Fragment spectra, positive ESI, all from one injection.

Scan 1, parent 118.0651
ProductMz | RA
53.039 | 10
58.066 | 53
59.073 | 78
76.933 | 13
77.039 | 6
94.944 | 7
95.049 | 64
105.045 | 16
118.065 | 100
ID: Composition C8H8N+; not identified further. Eluted at 334 s.

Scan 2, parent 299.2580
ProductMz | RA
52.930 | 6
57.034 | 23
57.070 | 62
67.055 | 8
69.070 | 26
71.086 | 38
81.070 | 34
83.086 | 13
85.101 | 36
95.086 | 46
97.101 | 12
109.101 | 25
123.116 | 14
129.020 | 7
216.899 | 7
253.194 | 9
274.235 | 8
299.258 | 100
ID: Tentatively the lipid MG 15:0 (C18H36O4, [M+H-H2O]+). Confidence 0.50. Eluted at 342 s.
Annotated peaks: 57.034 C3H5O+; 57.070 C4H9+; 67.055 C5H7+; 69.070 C5H9+; 71.086 C5H11+; 81.070 C6H9+; 83.086 C6H11+; 85.101 C6H13+; 95.086 C7H11+; 97.101 C7H13+; 109.101 C8H13+; 123.116 C9H15+; 299.258 C18H35O3+ (precursor)

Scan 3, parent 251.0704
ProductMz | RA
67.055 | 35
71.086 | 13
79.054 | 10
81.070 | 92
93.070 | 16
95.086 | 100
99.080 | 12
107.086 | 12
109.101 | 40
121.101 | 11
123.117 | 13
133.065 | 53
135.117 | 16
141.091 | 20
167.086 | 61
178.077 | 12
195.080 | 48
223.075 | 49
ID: Best ion formula, uncertain: C16H11O3+. Eluted at 379 s.

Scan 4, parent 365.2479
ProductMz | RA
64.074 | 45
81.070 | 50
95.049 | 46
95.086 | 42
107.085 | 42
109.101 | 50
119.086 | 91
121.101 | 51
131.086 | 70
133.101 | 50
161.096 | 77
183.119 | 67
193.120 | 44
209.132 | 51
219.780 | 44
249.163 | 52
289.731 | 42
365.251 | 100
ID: Best ion formula, uncertain: C25H33O2+. Confidence 0.66. Eluted at 425 s.
Annotated peaks: 81.070 C6H9+; 95.049 C6H7O+; 95.086 C7H11+; 107.085 C8H11+; 109.101 C8H13+; 119.086 C9H11+; 121.101 C9H13+; 131.086 C10H11+; 133.101 C10H13+; 161.096 C11H13O+; 209.132 C16H17+; 365.251 C25H33O2+ (precursor)

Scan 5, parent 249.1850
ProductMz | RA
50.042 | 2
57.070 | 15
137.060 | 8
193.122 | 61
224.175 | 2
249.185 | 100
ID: [M+H]+ of C16H24O2, probably 3',5'-Bis(tert-butyl)-4'-hydroxyacetophenone, CC(=O)c1cc(C(C)(C)C)c(O)c(C(C)(C)C)c1. Confidence 0.76. Eluted at 382 s.
Annotated peaks: 57.070 C4H9+; 137.060 C8H9O2+; 193.122 C12H17O2+ (loss of C4H8); 249.185 C16H25O2+ (precursor)
Possible structures for C16H24O2 [M+H]+ (probability): 3',5'-Bis(tert-butyl)-4'-hydroxyacetophenone, CC(=O)c1cc(C(C)(C)C)c(O)c(C(C)(C)C)c1 0.76; 1-(3,5-ditert-butyl-2-hydroxyphenyl)ethanone, CC(=O)c1cc(C(C)(C)C)cc(C(C)(C)C)c1O 0.03; 7-tert-butyl-2,2,8-trimethyl-3,4-dihydrochromen-6-ol, Cc1c2c(cc(O)c1C(C)(C)C)CCC(C)(C)O2 0.03; none of these 0.18

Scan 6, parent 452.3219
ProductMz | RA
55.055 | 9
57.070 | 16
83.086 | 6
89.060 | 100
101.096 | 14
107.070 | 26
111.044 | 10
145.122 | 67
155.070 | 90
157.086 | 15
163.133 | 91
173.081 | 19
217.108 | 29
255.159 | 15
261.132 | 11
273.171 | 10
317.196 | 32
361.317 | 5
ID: [M+NH4]+ of C22H42O8, probably Bis[2-(2-butoxyethoxy)ethyl] hexandioate, CCCCOCCOCCOC(=O)CCCCC(=O)OCCOCCOCCCC. Confidence 0.71. Eluted at 387 s.
Annotated peaks: 55.055 C4H7+; 57.070 C4H9+; 83.086 C6H11+; 89.060 C4H9O2+; 101.096 C6H13O+; 107.070 C4H11O3+; 111.044 C6H7O2+; 145.122 C8H17O2+; 155.070 C8H11O3+; 157.086 C8H13O3+; 163.133 C8H19O3+; 173.081 C8H13O4+; 217.108 C10H17O5+
Possible structures for C22H42O8 [M+NH4]+ (probability): Bis[2-(2-butoxyethoxy)ethyl] hexandioate, CCCCOCCOCCOC(=O)CCCCC(=O)OCCOCCOCCCC 0.71; bis[2-(2-butoxyethoxy)ethyl] 2-propylpropanedioate, CCCCOCCOCCOC(=O)C(CCC)C(=O)OCCOCCOCCCC 0.03; none of these 0.26

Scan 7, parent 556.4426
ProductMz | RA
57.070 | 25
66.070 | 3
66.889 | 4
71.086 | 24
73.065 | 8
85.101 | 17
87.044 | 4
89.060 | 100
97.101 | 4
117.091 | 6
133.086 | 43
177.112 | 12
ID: Likely Octaethylene glycol monododecyl ether, CCCCCCCCCCCCOCCOCCOCCOCCOCCOCCOCCOCCO or a close isomer (C28H58O9, [M+NH4]+). Confidence 0.74. Eluted at 424 s.
Annotated peaks: 57.070 C4H9+; 71.086 C5H11+; 73.065 C4H9O+; 85.101 C6H13+; 87.044 C4H7O2+; 89.060 C4H9O2+; 117.091 C6H13O2+; 133.086 C6H13O3+; 177.112 C8H17O4+
Possible structures for C28H58O9 [M+NH4]+ (probability): Octaethylene glycol monododecyl ether, CCCCCCCCCCCCOCCOCCOCCOCCOCCOCCOCCOCCO 0.74; none of these 0.26

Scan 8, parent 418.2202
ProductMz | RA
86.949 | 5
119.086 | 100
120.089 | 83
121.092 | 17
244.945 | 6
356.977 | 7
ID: Best ion formula, uncertain: C21H33NNaO6+. This ion alone may not settle the call. Much of the strong signal is not assigned to this ion. Eluted at 337 s.

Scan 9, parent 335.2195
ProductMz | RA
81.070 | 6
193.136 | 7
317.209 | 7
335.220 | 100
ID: C18H32NaO4+; most likely C18H32O4 as [M+Na]+. No structure assigned. Confidence 0.74. Eluted at 357 s.
Annotated peaks: 81.070 C6H9+; 317.209 C18H30NaO3+ (loss of H2O); 335.220 C18H32NaO4+ (precursor)

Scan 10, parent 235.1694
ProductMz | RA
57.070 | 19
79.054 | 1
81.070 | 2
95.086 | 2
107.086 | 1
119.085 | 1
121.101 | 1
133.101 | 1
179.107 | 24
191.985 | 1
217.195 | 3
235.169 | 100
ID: [M+H]+ of C15H22O2, probably 3,5-Ditert-butyl-4-hydroxybenzaldehyde, CC(C)(C)c1cc(C=O)cc(C(C)(C)C)c1O. Confidence 0.86. Eluted at 380 s.
Annotated peaks: 57.070 C4H9+; 79.054 C6H7+; 81.070 C6H9+; 95.086 C7H11+; 107.086 C8H11+; 119.085 C9H11+; 121.101 C9H13+; 133.101 C10H13+; 179.107 C11H15O2+ (loss of C4H8); 235.169 C15H23O2+ (precursor)
Possible structures for C15H22O2 [M+H]+ (probability): 3,5-Ditert-butyl-4-hydroxybenzaldehyde, CC(C)(C)c1cc(C=O)cc(C(C)(C)C)c1O 0.86; 3,5-Di-tert-butylsalicylaldehyde, CC(C)(C)c1cc(C=O)c(O)c(C(C)(C)C)c1 0.06; none of these 0.08

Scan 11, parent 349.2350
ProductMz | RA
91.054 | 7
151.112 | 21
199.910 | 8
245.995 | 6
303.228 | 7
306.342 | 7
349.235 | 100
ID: Composition C19H34NaO4+; not identified further. This ion alone may not settle the call. Eluted at 386 s.

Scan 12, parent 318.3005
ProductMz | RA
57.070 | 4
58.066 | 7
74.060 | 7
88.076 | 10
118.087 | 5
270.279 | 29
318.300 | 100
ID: Tentatively N,N-bis(2-hydroxyethyl)tetradecan-1-amine oxide, CCCCCCCCCCCCCC[N+]([O-])(CCO)CCO or a related isomer (C18H39NO3, [M+H]+). Confidence 0.67. Eluted at 350 s.
Annotated peaks: 57.070 C4H9+; 58.066 C3H8N+; 74.060 C3H8NO+; 88.076 C4H10NO+; 118.087 C5H12NO2+; 270.279 C17H36NO+ (loss of CH4O2); 318.300 C18H40NO3+ (precursor)
Possible structures for C18H39NO3 [M+H]+ (probability): N,N-bis(2-hydroxyethyl)tetradecan-1-amine oxide, CCCCCCCCCCCCCC[N+]([O-])(CCO)CCO 0.67; none of these 0.33

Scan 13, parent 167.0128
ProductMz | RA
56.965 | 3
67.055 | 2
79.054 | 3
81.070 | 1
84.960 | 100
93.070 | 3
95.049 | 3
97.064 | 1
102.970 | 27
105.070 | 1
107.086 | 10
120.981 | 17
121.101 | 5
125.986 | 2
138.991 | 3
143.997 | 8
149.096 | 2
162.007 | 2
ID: Likely inorganic or metal-containing ion. Confidence 0.80. Eluted at 370 s.

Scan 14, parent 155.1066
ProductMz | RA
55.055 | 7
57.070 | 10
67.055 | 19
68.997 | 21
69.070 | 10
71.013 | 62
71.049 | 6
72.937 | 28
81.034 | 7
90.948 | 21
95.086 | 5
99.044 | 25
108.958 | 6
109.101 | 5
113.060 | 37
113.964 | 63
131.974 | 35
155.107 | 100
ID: C9H15O2+; most likely C9H14O2 as [M+H]+. No structure assigned. Confidence 0.94. Eluted at 368 s.
Annotated peaks: 55.055 C4H7+; 57.070 C4H9+ (loss of C5H6O2); 67.055 C5H7+ (loss of C4H8O2); 68.997 C3HO2+ (loss of C6H14); 69.070 C5H9+ (loss of C4H6O2); 71.013 C3H3O2+ (loss of C6H12); 71.049 C4H7O+ (loss of C5H8O); 81.034 C5H5O+ (loss of C4H10O); 95.086 C7H11+ (loss of C2H4O2); 99.044 C5H7O2+ (loss of C4H8); 109.101 C8H13+ (loss of CH2O2); 113.060 C6H9O2+ (loss of C3H6); 155.107 C9H15O2+ (precursor)

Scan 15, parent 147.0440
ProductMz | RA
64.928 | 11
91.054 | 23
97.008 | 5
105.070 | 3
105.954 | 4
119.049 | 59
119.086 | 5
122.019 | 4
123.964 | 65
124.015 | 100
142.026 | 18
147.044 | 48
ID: Composition C9H7O2+; not identified further. Much of the strong signal is not assigned to this ion. Eluted at 354 s.

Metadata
Source given for the study: environmental samples
Instrument: Q Exactive
Preparation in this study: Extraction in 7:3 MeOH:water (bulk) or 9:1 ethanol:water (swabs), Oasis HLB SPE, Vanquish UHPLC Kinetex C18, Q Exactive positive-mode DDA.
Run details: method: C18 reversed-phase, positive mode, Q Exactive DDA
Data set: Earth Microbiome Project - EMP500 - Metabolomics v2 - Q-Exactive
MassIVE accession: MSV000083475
